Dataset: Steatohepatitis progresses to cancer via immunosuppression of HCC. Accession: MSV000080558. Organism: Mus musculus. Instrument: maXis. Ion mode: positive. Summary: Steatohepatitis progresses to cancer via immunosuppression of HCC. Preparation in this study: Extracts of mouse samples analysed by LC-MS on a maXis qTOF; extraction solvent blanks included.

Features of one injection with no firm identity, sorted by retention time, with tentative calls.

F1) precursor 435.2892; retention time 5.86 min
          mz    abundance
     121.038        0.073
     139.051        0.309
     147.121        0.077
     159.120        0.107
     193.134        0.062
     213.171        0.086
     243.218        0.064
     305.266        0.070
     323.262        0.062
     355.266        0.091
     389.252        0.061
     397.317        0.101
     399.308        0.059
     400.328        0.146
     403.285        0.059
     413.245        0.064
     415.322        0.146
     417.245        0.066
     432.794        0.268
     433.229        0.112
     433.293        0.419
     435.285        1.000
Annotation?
Best ion formula, uncertain: C27H40NaO3+. Another ion of the same compound would help confirm this.

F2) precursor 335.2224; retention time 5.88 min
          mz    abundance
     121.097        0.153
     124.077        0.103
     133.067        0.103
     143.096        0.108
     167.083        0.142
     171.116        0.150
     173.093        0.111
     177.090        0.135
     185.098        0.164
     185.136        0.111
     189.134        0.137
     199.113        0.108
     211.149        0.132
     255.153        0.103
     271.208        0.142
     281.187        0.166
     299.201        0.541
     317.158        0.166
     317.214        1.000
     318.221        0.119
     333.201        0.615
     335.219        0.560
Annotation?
Likely formula C20H30O4 ([M+H]+, ion C20H31O4+).

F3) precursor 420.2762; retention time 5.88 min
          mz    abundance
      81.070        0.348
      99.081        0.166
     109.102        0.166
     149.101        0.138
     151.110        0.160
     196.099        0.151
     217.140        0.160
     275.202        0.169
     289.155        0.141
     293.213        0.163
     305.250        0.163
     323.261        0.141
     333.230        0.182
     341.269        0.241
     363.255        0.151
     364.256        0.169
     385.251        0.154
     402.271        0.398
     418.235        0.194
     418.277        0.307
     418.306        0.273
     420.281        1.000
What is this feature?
Likely formula C21H41NO5S ([M+H]+, ion C21H42NO5S+). A better scan would help confirm this.
Assigned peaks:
81.070 C6H9+
99.081 C6H11O+
109.102 C8H13+
275.202 C18H27O2+ (C3H15NO3S lost)
323.261 C20H35O3+ (CH7NO2S lost)
341.269 C20H37O4+ (CH5NOS lost)
363.255 C19H39O4S+ (C2H3NO lost)
364.256 C18H38NO4S+ (C3H4O lost)
402.271 C21H40NO4S+ (H2O lost)
420.281 C21H42NO5S+ (precursor)

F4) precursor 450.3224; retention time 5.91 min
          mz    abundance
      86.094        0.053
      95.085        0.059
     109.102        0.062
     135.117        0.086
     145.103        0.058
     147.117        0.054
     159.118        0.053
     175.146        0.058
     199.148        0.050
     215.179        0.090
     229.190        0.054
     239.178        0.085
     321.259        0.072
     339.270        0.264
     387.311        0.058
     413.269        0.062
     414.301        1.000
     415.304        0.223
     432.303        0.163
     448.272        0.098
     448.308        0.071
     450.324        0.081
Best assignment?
Likely glycodeoxycholic acid, CC(CCC(=O)NCC(=O)O)C1CCC2C3CCC4CC(O)CCC4(C)C3CC(O)C12C or a close isomer (C26H43NO5, [M+H]+). Likely class: Steroids and steroid derivatives.
Structure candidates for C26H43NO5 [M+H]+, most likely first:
glycodeoxycholic acid, CC(CCC(=O)NCC(=O)O)C1CCC2C3CCC4CC(O)CCC4(C)C3CC(O)C12C 0.36
Glycohyodeoxycholic acid, CC(CCC(=O)NCC(=O)O)C1CCC2C3CC(O)C4CC(O)CCC4(C)C3CCC12C 0.03
something else 0.61
Assigned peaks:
95.085 C7H11+
109.102 C8H13+
135.117 C10H15+
145.103 C11H13+
147.117 C11H15+
159.118 C12H15+
199.148 C15H19+
215.179 C16H23+
239.178 C18H23+
321.259 C24H33+ (C2H11NO5 lost)
339.270 C24H35O+ (C2H9NO4 lost)
414.301 C26H40NO3+ (2 H2O lost)
450.324 C26H44NO5+ (precursor)

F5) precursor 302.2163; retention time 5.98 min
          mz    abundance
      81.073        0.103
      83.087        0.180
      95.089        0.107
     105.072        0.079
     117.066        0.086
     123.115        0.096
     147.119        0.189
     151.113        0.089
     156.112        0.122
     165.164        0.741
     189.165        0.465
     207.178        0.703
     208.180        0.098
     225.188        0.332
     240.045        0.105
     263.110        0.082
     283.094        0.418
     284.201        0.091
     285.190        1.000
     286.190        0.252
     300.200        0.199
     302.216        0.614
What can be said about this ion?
Best ion formula, uncertain: C16H32NO2S+. A better scan would help confirm this.
Assigned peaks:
83.087 C6H11+
105.072 C8H9+ (C8H23NO2S lost)
147.119 C11H15+ (C5H17NO2S lost)
151.113 C10H15O+ (C6H17NOS lost)
165.164 C12H21+ (C4H11NO2S lost)
189.165 C14H21+ (C2H11NO2S lost)
225.188 C14H25O2+ (C2H7NS lost)
285.190 C16H29O2S+ (NH3 lost)
302.216 C16H32NO2S+ (precursor)

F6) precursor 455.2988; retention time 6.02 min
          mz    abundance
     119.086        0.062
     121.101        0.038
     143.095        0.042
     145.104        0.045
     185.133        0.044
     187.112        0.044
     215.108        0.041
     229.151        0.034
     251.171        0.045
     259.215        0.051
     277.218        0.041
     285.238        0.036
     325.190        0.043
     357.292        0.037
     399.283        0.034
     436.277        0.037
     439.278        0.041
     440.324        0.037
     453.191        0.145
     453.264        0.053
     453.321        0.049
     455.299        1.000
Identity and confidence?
By mass alone: 119.086 C9H11+. No confident formula. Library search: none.

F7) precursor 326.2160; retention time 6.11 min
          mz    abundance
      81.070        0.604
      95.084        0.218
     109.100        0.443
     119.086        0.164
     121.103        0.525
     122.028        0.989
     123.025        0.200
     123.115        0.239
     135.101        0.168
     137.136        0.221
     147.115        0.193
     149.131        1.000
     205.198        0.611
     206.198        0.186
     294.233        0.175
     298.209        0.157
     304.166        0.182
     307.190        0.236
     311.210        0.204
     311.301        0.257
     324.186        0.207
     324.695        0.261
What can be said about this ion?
Ion formula C18H32NO2S+; adduct and structure open.

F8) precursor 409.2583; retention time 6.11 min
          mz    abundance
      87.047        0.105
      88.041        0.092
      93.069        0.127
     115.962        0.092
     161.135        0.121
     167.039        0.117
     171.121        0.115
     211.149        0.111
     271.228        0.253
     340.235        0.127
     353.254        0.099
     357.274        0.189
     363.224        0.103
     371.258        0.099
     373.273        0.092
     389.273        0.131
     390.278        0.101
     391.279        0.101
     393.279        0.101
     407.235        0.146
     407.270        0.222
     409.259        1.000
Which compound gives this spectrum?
Best ion formula, uncertain: C23H37O6+. Another ion of the same compound would help confirm this. Much of the strong signal is not assigned to this ion.

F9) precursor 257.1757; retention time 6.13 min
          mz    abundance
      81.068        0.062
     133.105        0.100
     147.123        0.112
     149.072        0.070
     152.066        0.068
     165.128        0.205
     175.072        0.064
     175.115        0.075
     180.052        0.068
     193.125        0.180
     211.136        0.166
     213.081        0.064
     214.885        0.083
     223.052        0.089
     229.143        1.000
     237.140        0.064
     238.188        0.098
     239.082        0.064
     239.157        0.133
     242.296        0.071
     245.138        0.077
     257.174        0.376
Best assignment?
Best ion formula, uncertain: C14H25O4+. A better scan would help confirm this.
Structure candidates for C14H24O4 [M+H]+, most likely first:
ethyl 5-heptyl-2-oxooxolane-3-carboxylate, CCCCCCCC1CC(C(=O)OCC)C(=O)O1 0.15
dimethyl (E)-dodec-2-enedioate, COC(=O)C=CCCCCCCCCC(=O)OC 0.06
CCOC(=O)C1C(C)(CC(C)C)OC(=O)C1(C)C 0.05
something else 0.74
Assigned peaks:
165.128 C11H17O+ (C3H8O3 lost)
229.143 C12H21O4+ (C2H4 lost)
257.174 C14H25O4+ (precursor)

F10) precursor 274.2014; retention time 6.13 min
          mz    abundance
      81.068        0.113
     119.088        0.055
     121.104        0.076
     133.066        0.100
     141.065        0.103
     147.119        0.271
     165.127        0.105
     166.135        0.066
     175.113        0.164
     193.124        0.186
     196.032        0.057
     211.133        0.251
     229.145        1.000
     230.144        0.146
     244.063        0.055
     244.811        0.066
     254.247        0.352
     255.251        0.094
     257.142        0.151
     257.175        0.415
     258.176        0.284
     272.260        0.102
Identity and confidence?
Best ion formula, uncertain: C14H28NO4+.
Assigned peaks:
133.066 C9H9O+ (C5H19NO3 lost)
147.119 C11H15+ (C3H13NO4 lost)
165.127 C11H17O+ (C3H11NO3 lost)
175.113 C12H15O+ (C2H13NO3 lost)
193.124 C12H17O2+ (C2H11NO2 lost)
211.133 C12H19O3+ (C2H9NO lost)
229.145 C12H21O4+ (C2H7N lost)
257.175 C14H25O4+ (NH3 lost)

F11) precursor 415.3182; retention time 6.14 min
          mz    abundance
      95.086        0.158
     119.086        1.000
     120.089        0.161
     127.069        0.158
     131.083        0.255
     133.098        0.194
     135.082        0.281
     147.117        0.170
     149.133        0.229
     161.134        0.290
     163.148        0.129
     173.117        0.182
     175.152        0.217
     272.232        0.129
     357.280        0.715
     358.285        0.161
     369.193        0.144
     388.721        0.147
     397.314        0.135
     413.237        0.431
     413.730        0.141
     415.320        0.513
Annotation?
Best ion formula, uncertain: C27H43O3+. A better scan would help confirm this.
Assigned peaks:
95.086 C7H11+
119.086 C9H11+
135.082 C9H11O+
147.117 C11H15+
149.133 C11H17+
161.134 C12H17+
163.148 C12H19+
173.117 C9H17O3+
357.280 C24H37O2+ (C3H6O lost)
397.314 C27H41O2+ (H2O lost)
415.320 C27H43O3+ (precursor)

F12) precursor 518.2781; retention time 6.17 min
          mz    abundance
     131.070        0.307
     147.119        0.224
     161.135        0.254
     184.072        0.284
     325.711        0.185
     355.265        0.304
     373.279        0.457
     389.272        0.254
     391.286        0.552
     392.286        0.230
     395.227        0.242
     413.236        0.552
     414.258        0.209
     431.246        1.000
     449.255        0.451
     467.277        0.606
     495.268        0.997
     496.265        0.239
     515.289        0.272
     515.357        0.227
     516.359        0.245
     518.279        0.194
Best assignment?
No confident formula. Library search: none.

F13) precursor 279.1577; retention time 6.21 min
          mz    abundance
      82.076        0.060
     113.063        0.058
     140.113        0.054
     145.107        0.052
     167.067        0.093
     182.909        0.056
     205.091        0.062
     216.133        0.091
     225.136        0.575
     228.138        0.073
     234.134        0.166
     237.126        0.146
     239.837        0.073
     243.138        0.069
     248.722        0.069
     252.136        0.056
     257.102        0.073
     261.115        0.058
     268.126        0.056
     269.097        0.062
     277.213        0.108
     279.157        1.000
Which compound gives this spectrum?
Ion formula C14H24NaO4+; adduct and structure open. Another ion of the same compound would help confirm this.

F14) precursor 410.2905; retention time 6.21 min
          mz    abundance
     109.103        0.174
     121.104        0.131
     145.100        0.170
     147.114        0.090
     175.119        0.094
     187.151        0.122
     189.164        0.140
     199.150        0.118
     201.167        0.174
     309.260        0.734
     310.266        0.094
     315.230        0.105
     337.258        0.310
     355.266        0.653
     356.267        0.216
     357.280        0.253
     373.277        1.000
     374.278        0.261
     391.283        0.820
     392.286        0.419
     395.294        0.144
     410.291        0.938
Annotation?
Best ion formula, uncertain: C23H40NO5+. A better scan would help confirm this. Much of the strong signal is not assigned to this ion.

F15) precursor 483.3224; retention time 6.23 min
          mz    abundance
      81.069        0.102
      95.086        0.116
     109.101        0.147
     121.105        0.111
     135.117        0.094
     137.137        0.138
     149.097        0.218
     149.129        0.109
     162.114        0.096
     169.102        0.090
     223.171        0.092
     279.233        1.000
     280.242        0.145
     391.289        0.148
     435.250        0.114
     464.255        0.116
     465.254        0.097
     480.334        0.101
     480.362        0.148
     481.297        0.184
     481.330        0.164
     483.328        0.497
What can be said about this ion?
Neutral losses: C8H13NO5 to 280.242. No confident formula. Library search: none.

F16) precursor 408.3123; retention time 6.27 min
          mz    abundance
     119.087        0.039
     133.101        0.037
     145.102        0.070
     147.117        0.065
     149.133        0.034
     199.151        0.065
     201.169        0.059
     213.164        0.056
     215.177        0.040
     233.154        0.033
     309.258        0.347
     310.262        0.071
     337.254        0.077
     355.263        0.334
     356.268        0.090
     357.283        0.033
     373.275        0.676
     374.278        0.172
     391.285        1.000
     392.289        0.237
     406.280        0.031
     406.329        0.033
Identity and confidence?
Likely 12-Ketolithocholic acid, CC(CCC(=O)O)C1CCC2C3CCC4CC(O)CCC4(C)C3CC(=O)C12C or a close isomer (C24H38O4, [M+NH4]+).
Structure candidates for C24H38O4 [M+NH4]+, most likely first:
12-Ketolithocholic acid, CC(CCC(=O)O)C1CCC2C3CCC4CC(O)CCC4(C)C3CC(=O)C12C 0.47
3a,7k-chenodeoxy-cholic-acid, CC(CCC(=O)O)C1CCC2C3C(=O)CC4CC(O)CCC4(C)C3CCC12C 0.07
3beta-Hydroxy-11-oxo-5beta-cholan-24-oic Acid, CC(CCC(=O)O)C1CCC2C3CCC4CC(O)CCC4(C)C3C(=O)CC12C 0.04
CC(CCC(=O)O)C1CCC2C3CCC4CCCCC4(C)C3C(=O)C(O)C12C 0.03
something else 0.39
Assigned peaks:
145.102 C11H13+
147.117 C11H15+
213.164 C16H21+ (C8H21NO4 lost)
309.258 C23H33+ (CH9NO4 lost)
337.254 C24H33O+ (H9NO3 lost)
355.263 C24H35O2+ (2 H2O + NH3 lost)
373.275 C24H37O3+ (H2O + NH3 lost)
391.285 C24H39O4+ (NH3 lost)

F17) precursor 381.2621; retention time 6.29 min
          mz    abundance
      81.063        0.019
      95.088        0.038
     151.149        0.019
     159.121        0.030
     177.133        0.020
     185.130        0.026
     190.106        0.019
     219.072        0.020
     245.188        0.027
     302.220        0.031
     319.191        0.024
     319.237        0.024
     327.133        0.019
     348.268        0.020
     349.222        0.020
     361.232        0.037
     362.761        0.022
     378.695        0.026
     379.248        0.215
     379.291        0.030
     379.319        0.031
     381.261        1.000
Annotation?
Best ion formula, uncertain: C22H37O5+. A better scan would help confirm this.

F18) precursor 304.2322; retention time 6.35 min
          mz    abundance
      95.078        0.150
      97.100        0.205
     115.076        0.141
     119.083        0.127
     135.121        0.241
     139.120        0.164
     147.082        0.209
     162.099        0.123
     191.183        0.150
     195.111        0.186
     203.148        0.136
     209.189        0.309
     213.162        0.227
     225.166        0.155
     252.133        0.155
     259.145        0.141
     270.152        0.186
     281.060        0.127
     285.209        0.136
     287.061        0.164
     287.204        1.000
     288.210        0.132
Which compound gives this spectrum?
Neutral losses: NH3 to 287.204. By mass alone: 97.100 C7H13+. Tentative formulas, best first: C16H34NO2S+ (45% of fragment height). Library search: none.

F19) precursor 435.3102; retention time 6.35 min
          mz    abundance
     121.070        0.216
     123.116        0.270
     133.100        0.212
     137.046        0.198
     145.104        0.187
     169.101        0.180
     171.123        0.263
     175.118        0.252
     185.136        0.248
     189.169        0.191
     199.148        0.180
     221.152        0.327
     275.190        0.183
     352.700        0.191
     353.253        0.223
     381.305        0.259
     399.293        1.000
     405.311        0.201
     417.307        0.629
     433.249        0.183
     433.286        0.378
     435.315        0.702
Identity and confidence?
Best ion formula, uncertain: C26H43O5+. Much of the strong signal is not assigned to this ion.

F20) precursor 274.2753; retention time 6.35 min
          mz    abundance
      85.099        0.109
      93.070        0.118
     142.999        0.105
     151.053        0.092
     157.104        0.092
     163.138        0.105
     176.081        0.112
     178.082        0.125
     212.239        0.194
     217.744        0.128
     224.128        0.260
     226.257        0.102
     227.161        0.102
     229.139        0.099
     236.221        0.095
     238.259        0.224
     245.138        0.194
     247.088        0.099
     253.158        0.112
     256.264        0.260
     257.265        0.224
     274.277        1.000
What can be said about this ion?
Best ion formula, uncertain: C16H36NO2+. Much of the strong signal is not assigned to this ion.

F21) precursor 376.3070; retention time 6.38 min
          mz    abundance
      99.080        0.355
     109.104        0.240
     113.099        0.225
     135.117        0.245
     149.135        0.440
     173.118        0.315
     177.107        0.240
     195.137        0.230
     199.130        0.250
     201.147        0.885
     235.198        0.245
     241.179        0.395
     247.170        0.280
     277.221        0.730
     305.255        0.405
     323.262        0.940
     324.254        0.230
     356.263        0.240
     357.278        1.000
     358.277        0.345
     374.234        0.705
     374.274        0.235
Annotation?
Best ion formula, uncertain: C20H42NO5+. A better scan would help confirm this. Much of the strong signal is not assigned to this ion.

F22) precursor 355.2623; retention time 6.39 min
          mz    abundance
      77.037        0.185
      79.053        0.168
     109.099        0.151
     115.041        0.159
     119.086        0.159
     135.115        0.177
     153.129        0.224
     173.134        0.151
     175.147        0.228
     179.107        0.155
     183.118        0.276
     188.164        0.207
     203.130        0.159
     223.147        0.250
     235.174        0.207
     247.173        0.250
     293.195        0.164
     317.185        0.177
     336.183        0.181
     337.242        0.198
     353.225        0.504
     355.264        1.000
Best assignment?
Ion formula C24H35O2+; adduct and structure open. A better scan would help confirm this. Much of the strong signal is not assigned to this ion.
